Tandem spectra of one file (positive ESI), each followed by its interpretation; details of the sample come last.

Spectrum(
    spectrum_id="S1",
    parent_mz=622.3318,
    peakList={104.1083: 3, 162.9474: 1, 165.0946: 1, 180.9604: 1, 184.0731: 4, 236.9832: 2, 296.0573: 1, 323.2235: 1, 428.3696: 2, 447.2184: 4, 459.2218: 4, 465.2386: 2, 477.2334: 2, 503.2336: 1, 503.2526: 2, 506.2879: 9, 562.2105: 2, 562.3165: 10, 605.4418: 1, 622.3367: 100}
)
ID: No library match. No formula scored well. Precursor loses C2H4O2 to 562.3165. Small ions: 104.1083 C5H14NO+. Retention 2.5 min.

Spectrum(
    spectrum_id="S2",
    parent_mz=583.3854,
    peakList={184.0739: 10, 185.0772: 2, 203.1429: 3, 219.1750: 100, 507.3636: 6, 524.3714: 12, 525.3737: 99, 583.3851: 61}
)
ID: Ion formula probably C33H51N4O5+. Retention 2.6 min.
Candidates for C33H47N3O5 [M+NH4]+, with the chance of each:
- CC(C)(C)c1cc(Cn2c(=O)[nH]c(=O)n(Cc3cc(C(C)(C)C)c(O)c(C(C)(C)C)c3)c2=O)cc(C(C)(C)C)c1O: 0.46
- none of these: 0.54
Peaks:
- 583.3851: C33H51N4O5+ (precursor)
- 524.3714: C31H48N4O3+•
- 219.1750: C15H23O+

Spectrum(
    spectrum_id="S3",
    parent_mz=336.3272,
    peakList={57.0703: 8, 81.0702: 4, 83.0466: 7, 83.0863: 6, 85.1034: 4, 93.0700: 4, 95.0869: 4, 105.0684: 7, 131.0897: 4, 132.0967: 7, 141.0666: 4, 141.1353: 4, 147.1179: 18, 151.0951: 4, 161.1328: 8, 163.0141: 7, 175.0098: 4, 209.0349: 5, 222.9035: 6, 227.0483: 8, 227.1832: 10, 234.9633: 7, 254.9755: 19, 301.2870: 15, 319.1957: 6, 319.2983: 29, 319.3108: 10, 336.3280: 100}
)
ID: Ion formula C22H42NO+; adduct and structure open. This scan alone may not settle the call. Retention 2.7 min.

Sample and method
Source: Homo sapiens
Study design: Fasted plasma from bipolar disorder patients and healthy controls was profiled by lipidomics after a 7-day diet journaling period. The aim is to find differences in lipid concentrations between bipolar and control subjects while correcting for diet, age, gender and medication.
Method: positive mode QTOF
Material: fasted plasma
Clinical group: healthy control
Project: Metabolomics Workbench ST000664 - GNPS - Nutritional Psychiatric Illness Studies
